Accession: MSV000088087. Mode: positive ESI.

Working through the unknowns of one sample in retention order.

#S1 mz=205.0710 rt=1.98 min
69.034; 6 <C4H5O+ loss of C4H8O5>
81.070; 4 <C6H9+ loss of C2H4O6>
85.029; 14 <C4H5O2+ loss of C4H8O4>
86.060; 7
86.096; 6
109.065; 12 <C7H9O+ loss of CH4O5>
111.080; 5
113.023; 34 <C5H5O3+ loss of C3H8O3>
120.048; 4
126.055; 5
132.045; 11
138.056; 7
141.019; 20 <C6H5O4+ loss of C2H8O2>
146.060; 10
159.029; 100 <C6H7O5+ loss of C2H6O>
160.033; 4
160.039; 29
161.047; 17
162.055; 19
164.034; 15
169.086; 9
178.050; 12
187.060; 12 <C8H11O5+ loss of H2O>
188.035; 4
188.071; 21
Interpretation: Ion C8H13O6+, likely [M+H]+ of C8H12O6; structure open. (p = 0.80).
Chance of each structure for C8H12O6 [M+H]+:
  3-O-Ethyl-ascorbic acid, CCOC1=C(O)C(=O)OC1C(O)CO (0.42)
  not listed (0.58)

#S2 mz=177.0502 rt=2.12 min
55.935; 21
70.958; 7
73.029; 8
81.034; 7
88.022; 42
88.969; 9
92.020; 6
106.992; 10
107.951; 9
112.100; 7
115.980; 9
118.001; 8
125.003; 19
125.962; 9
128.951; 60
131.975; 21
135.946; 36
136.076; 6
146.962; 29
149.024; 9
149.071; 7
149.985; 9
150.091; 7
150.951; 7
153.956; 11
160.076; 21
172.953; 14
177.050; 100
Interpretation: Small ions: 73.029 C3H5O2+.

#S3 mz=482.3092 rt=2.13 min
70.066; 34 <C4H8N+>
72.081; 67 <C4H10N+>
84.081; 12 <C5H10N+>
86.097; 15 <C5H12N+>
91.889; 7
113.071; 9 <C5H9N2O+>
116.071; 38 <C5H10NO2+>
120.081; 12 <C8H10N+>
127.087; 7 <C6H11N2O+>
129.055; 6 <C6H9O3+>
129.103; 8 <C6H13N2O+>
136.077; 7 <C8H10NO+>
163.039; 15 <C9H7O3+>
211.076; 5 <C14H11O2+>
215.140; 6
223.155; 6 <C11H19N4O+>
226.155; 6 <C11H20N3O2+>
239.151; 66 <C11H19N4O2+>
240.154; 6
251.150; 29 <C12H19N4O2+>
252.153; 5
268.177; 37 <C12H22N5O2+>
269.181; 6
322.225; 10 <C16H28N5O2+ loss of C6H12N2O3>
367.246; 7 <C17H31N6O3+ loss of C5H9NO2>
385.256; 11 <C17H33N6O4+ loss of C5H7NO>
435.689; 6
482.309; 100 <precursor>
Interpretation: Best ion formula, uncertain: C22H40N7O5+. (p = 0.54)

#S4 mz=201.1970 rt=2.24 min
71.086; 9 <C5H11+ loss of C6H14N2O>
86.097; 100 <C5H12N+ loss of C6H13NO>
87.100; 4
99.081; 7 <C6H11O+ loss of C5H14N2>
103.123; 9 <C5H15N2+ loss of C6H10O>
128.107; 5 <C7H14NO+ loss of C4H11N>
131.975; 12
132.970; 5
139.076; 5
184.170; 34 <C11H22NO+ loss of NH3>
201.197; 62 <precursor>
Interpretation: Tentatively N-(5-aminopentyl)hexanamide, CCCCCC(=O)NCCCCCN or a related isomer (C11H24N2O, [M+H]+). The candidate was generated in silico. (p = 0.53).
Chance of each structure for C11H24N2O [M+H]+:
  N-(5-aminopentyl)hexanamide, CCCCCC(=O)NCCCCCN (in silico) (0.53)
  not listed (0.47)

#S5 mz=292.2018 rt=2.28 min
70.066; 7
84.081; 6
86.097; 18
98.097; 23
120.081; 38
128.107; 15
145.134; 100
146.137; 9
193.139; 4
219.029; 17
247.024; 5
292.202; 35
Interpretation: Candidate ion formulas, none certain: C16H26N3O2+ (73% of fragment height). Small ions: 145.134 C7H17N2O+, 128.107 C7H14NO+, 120.081 C8H10N+, 98.097 C6H12N+, 86.097 C5H12N+, 84.081 C5H10N+, 70.066 C4H8N+.

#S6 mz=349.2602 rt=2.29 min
60.045; 3 <C2H6NO+>
69.070; 3 <C5H9+>
70.065; 25 <C4H8N+>
72.081; 6 <C4H10N+>
81.034; 7 <C5H5O+>
84.045; 3 <C4H6NO+>
84.081; 8 <C5H10N+>
86.097; 44 <C5H12N+>
87.100; 3
116.071; 8 <C5H10NO2+>
120.081; 25 <C8H10N+>
126.055; 2 <C6H8NO2+>
128.107; 10 <C7H14NO+>
138.055; 6 <C7H8NO2+>
143.082; 5 <C6H11N2O2+>
154.084; 3
157.097; 7 <C7H13N2O2+ loss of C12H20N2>
168.066; 3
180.150; 3 <C10H18N3+ loss of C9H15NO2>
182.082; 10
222.160; 10 <C12H20N3O+ loss of C7H13NO>
233.126; 2
233.165; 14 <C14H21N2O+ loss of C5H12N2O>
237.122; 4
251.137; 15
331.131; 3
332.114; 3
349.260; 100 <precursor>
Interpretation: Best ion formula, uncertain: C19H33N4O2+. (p = 0.51)

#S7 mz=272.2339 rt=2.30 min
69.070; 4 <C5H9+>
70.065; 11 <C4H8N+>
72.081; 14 <C4H10N+>
84.081; 6 <C5H10N+ loss of C9H20N2O2>
86.097; 59 <C5H12N+ loss of C9H18N2O2>
98.097; 6 <C6H12N+ loss of C8H18N2O2>
107.049; 5 <C7H7O+ loss of C7H23N3O>
112.112; 5 <C7H14N+ loss of C7H16N2O2>
116.071; 6 <C5H10NO2+ loss of C9H20N2>
120.081; 5 <C8H10N+ loss of C6H20N2O2>
126.055; 7 <C6H8NO2+ loss of C8H22N2>
129.103; 6 <C6H13N2O+ loss of C8H17NO>
136.076; 6 <C8H10NO+ loss of C6H20N2O>
142.123; 19 <C8H16NO+ loss of C6H14N2O>
149.060; 4 <C9H9O2+ loss of C5H21N3>
159.149; 100 <C8H19N2O+ loss of C6H11NO>
160.153; 7
169.097; 5
198.076; 9
209.081; 7
219.065; 8
228.123; 6
237.076; 8
248.900; 4
255.114; 5
255.171; 5
256.097; 6
272.233; 39 <precursor>
Interpretation: Ion C14H30N3O2+, likely [M+H]+ of C14H29N3O2; structure open. (p = 0.80)

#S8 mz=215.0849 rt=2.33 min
70.065; 66 <C4H8N+ loss of C5H7NO2S>
72.081; 5 <C4H10N+ loss of C5H5NO2S>
81.034; 5 <C5H5O+ loss of C4H10N2OS>
86.097; 15 <C5H12N+ loss of C4H3NO2S>
100.022; 6 <C4H6NS+ loss of C5H9NO2>
116.071; 100 <C5H10NO2+ loss of C4H5NS>
117.074; 4
128.107; 15 <C7H14NO+ loss of C2HNOS>
145.134; 28
215.083; 4 <precursor>
Interpretation: Best ion formula, uncertain: C9H15N2O2S+. (p = 0.65)

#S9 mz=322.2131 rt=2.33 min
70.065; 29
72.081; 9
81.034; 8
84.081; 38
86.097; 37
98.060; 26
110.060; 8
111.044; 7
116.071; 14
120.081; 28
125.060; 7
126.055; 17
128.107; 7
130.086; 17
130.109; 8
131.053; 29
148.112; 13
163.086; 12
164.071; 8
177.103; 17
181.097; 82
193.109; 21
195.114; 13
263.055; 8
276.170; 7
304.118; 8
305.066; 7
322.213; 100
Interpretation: Candidate ion formulas, none certain: C17H28N3O3+ (82% of fragment height). The first would be C17H27N3O3 as [M+H]+. If C17H28N3O3+: main product ions: 276.170 C15H22N3O2+, 195.114 C10H15N2O2+, 181.097 C9H13N2O2+, 177.103 C10H13N2O+, 164.071 C9H10NO2+, 163.086 C9H11N2O+, 148.112 C10H14N+, 130.086 C6H12NO2+, 128.107 C7H14NO+, 126.055 C6H8NO2+, 125.060 C7H9O2+, 120.081 C8H10N+, 116.071 C5H10NO2+, 111.044 C6H7O2+, 110.060 C6H8NO+, 98.060 C5H8NO+, 86.097 C5H12N+, 84.081 C5H10N+, 81.034 C5H5O+, 72.081 C4H10N+, 70.065 C4H8N+.

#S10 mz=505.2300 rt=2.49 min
64.014; 5
70.065; 100 <C4H8N+>
71.069; 5
72.081; 17 <C4H10N+>
81.034; 9 <C5H5O+>
83.049; 5 <C5H7O+>
84.081; 20 <C5H10N+>
86.097; 41 <C5H12N+>
91.888; 8
96.044; 5 <C5H6NO+>
113.071; 20 <C5H9N2O+>
116.071; 14 <C5H10NO2+>
120.081; 23 <C8H10N+>
129.103; 22 <C6H13N2O+>
136.076; 15 <C8H10NO+>
147.077; 6 <C5H11N2O3+>
191.071; 5 <C11H11O3+>
208.097; 6 <C11H14NO3+>
219.066; 11 <C12H11O4+>
244.130; 12 <C10H18N3O4+>
245.114; 9 <C10H17N2O5+>
263.139; 9 <C14H19N2O3+>
271.096; 10 <C16H15O4+>
288.123; 7 <C16H18NO4+>
313.108; 11 <C18H17O5+ loss of C6H16N4O3>
378.138; 6
487.222; 7
505.230; 36 <precursor>
Interpretation: Best ion formula, uncertain: C24H33N4O8+. (p = 0.56)

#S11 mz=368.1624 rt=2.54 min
70.065; 9 <C4H8N+>
72.081; 4 <C4H10N+>
81.034; 7 <C5H5O+>
84.081; 5 <C5H10N+>
86.097; 10 <C5H12N+>
116.071; 6 <C5H10NO2+>
119.049; 5 <C8H7O+>
120.081; 12 <C8H10N+>
130.065; 8 <C9H8N+>
136.076; 100 <C8H10NO+>
137.079; 10
144.081; 5 <C10H10N+>
159.092; 12 <C10H11N2+>
177.055; 19 <C10H9O3+ loss of C10H13N3O>
188.071; 45 <C11H10NO2+ loss of C9H12N2O2>
189.074; 5
205.097; 30 <C11H13N2O2+ loss of C9H9NO2>
Interpretation: Tentatively YW dipeptide, NC(Cc1ccc(O)cc1)C(=O)NC(Cc1c[nH]c2ccccc12)C(=O)O or a related isomer (C20H21N3O4, [M+H]+). (p = 0.62).
Chance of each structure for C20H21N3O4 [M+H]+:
  YW dipeptide, NC(Cc1ccc(O)cc1)C(=O)NC(Cc1c[nH]c2ccccc12)C(=O)O (0.62)
  not listed (0.38)

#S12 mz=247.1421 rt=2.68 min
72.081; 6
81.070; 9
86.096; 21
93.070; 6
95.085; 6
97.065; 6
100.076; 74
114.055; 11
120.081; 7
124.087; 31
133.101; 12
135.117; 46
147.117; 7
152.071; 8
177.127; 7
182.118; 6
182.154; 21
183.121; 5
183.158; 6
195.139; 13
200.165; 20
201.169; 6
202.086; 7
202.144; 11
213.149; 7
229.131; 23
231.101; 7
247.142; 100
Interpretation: Neutral losses: H2O to 229.131. Small ions: 152.071 C8H10NO2+, 147.117 C11H15+, 135.117 C10H15+, 133.101 C10H13+, 124.087 C6H10N3+, 120.081 C8H10N+, 114.055 C5H8NO2+, 100.076 C5H10NO+, 97.065 C6H9O+, 95.085 C7H11+, 93.070 C7H9+, 86.096 C5H12N+, 81.070 C6H9+, 72.081 C4H10N+.

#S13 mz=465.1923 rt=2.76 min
58.066; 28 <C3H8N+>
70.065; 45 <C4H8N+>
72.081; 19 <C4H10N+>
81.034; 13 <C5H5O+>
84.045; 9 <C4H6NO+>
84.081; 16 <C5H10N+>
86.097; 64 <C5H12N+>
98.097; 7 <C6H12N+>
110.071; 8 <C5H8N3+>
116.071; 23 <C5H10NO2+>
120.081; 27 <C8H10N+>
125.071; 7 <C6H9N2O+>
126.055; 19 <C6H8NO2+>
126.091; 9 <C7H12NO+>
136.076; 11 <C8H10NO+>
137.060; 7 <C8H9O2+>
173.128; 8
178.087; 8 <C10H12NO2+>
182.118; 7 <C10H16NO2+>
263.140; 7
267.134; 9
309.135; 11 <C17H17N4O2+ loss of C11H8O>
310.142; 9 <C17H18N4O2+•>
390.122; 10
421.147; 7
447.181; 39 <C28H23N4O2+ loss of H2O>
448.182; 14
465.191; 100 <precursor>
Interpretation: Best ion formula, uncertain: C28H25N4O3+. (p = 0.75)

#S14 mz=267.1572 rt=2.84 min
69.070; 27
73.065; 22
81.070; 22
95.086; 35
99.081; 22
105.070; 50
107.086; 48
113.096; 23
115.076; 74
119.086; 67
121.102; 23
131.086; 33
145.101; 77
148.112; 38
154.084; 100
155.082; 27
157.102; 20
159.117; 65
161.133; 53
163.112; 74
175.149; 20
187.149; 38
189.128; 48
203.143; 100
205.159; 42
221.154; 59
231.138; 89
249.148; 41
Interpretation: Small ions: 161.133 C12H17+, 148.112 C10H14N+, 115.076 C6H11O2+, 113.096 C7H13O+, 99.081 C6H11O+, 95.086 C7H11+, 81.070 C6H9+, 73.065 C4H9O+, 69.070 C5H9+.

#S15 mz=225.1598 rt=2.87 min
60.045; 5 <C2H6NO+ loss of C10H15NO>
72.045; 5 <C3H6NO+ loss of C9H15NO>
81.070; 4 <C6H9+ loss of C6H12N2O2>
84.081; 26 <C5H10N+ loss of C7H11NO2>
86.097; 31 <C5H12N+ loss of C7H9NO2>
95.086; 5 <C7H11+ loss of C5H10N2O2>
98.060; 4 <C5H8NO+ loss of C7H13NO>
107.085; 6 <C8H11+ loss of C4H10N2O2>
109.065; 5 <C7H9O+ loss of C5H12N2O>
121.101; 8 <C9H13+ loss of C3H8N2O2>
123.081; 8 <C8H11O+ loss of C4H10N2O>
124.076; 8 <C7H10NO+ loss of C5H11NO>
126.092; 12 <C7H12NO+ loss of C5H9NO>
128.107; 29 <C7H14NO+ loss of C5H7NO>
134.097; 9 <C9H12N+ loss of C3H9NO2>
145.102; 4 <C11H13+ loss of CH8N2O2>
149.096; 5 <C10H13O+ loss of C2H8N2O>
150.091; 13 <C9H12NO+ loss of C3H9NO>
152.095; 9 <C8H12N2O+•>
152.107; 5 <C9H14NO+ loss of C3H7NO>
162.092; 6 <C10H12NO+ loss of C2H9NO>
163.112; 4 <C11H15O+ loss of CH6N2O>
166.123; 30 <C10H16NO+ loss of C2H5NO>
179.107; 4 <C11H15O2+ loss of CH6N2>
180.102; 6 <C10H14NO2+ loss of C2H7N>
181.134; 45 <C10H17N2O+ loss of C2H4O>
182.137; 5
225.160; 100 <precursor>
Interpretation: Best ion formula, uncertain: C12H21N2O2+. (p = 0.57)

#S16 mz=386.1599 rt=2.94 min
70.065; 12 <C4H8N+>
72.081; 5 <C4H10N+>
81.034; 10 <C5H5O+>
84.081; 5 <C5H10N+>
86.097; 30 <C5H12N+>
87.044; 4 <C4H7O2+>
89.060; 4
91.889; 4
97.065; 4 <C6H9O+>
116.071; 10 <C5H10NO2+>
126.055; 4 <C6H8NO2+>
148.051; 6
165.054; 4 <C9H9O3+>
166.087; 4 <C9H12NO2+>
176.082; 28
180.102; 34 <C10H14NO2+>
211.180; 4
263.071; 6
267.102; 10 <C17H15O3+ loss of C4H9NO3>
295.097; 6 <C18H15O4+ loss of C3H9NO2>
312.099; 6 <C18H16O5+•>
312.123; 8 <C18H18NO4+ loss of C3H6O2>
327.123; 10 <C19H19O5+ loss of C2H5NO>
344.150; 13 <C19H22NO5+ loss of C2H2O>
345.152; 5
368.149; 9 <C21H22NO5+ loss of H2O>
369.096; 4
386.160; 100 <precursor>
Interpretation: Ion C21H24NO6+, likely [M+H]+ of C21H23NO6; structure open. (p = 0.84).
Chance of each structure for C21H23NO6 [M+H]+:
  Colchiceine, COc1cc2c(c(OC)c1OC)-c1ccc(O)c(=O)cc1C(NC(C)=O)CC2 (0.45)
  3-Desmethylcolchicine, COc1c(O)cc2c(c1OC)-c1ccc(OC)c(=O)cc1C(NC(C)=O)CC2 (0.13)
  2-Demethylcolchicine, COc1cc2c(c(OC)c1O)-c1ccc(OC)c(=O)cc1C(NC(C)=O)CC2 (0.10)
  not listed (0.32)

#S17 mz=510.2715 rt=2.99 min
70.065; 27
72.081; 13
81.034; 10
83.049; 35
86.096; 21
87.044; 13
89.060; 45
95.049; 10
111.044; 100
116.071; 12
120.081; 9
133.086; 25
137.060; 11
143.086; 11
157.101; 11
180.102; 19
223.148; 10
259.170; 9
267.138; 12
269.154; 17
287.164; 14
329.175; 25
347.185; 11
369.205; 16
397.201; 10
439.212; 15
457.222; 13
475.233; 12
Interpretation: Candidate ion formulas, none certain: C26H40NO9+ (100% of fragment height). Small ions: 157.101 C12H13+, 143.086 C11H11+, 137.060 C8H9O2+, 133.086 C6H13O3+, 120.081 C8H10N+, 116.071 C5H10NO2+, 111.044 C6H7O2+, 95.049 C6H7O+, 89.060 C4H9O2+, 87.044 C4H7O2+, 86.096 C5H12N+, 83.049 C5H7O+, 81.034 C5H5O+, 72.081 C4H10N+, 70.065 C4H8N+.

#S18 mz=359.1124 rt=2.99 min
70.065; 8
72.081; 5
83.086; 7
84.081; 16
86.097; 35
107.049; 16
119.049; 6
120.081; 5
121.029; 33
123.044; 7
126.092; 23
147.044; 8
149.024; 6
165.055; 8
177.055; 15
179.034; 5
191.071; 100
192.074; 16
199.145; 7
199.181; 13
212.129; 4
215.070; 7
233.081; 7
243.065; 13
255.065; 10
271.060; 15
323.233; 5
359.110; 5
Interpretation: Candidate ion formulas, none certain: C11H23N2O9S+ (92% of fragment height). Small ions: 126.092 C7H12NO+, 123.044 C7H7O2+, 107.049 C7H7O+, 86.097 C5H12N+, 84.081 C5H10N+, 83.086 C6H11+, 70.065 C4H8N+.

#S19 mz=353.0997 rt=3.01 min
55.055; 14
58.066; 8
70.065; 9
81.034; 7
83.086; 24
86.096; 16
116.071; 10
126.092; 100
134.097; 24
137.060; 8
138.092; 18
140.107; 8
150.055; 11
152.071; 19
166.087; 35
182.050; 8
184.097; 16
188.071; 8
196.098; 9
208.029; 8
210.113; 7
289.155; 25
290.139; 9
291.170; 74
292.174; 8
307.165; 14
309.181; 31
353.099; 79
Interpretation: Small ions: 152.071 C8H10NO2+, 140.107 C8H14NO+, 138.092 C8H12NO+, 137.060 C8H9O2+, 134.097 C9H12N+, 126.092 C7H12NO+, 116.071 C5H10NO2+, 86.096 C5H12N+, 83.086 C6H11+, 81.034 C5H5O+, 70.065 C4H8N+, 58.066 C3H8N+, 55.055 C4H7+.
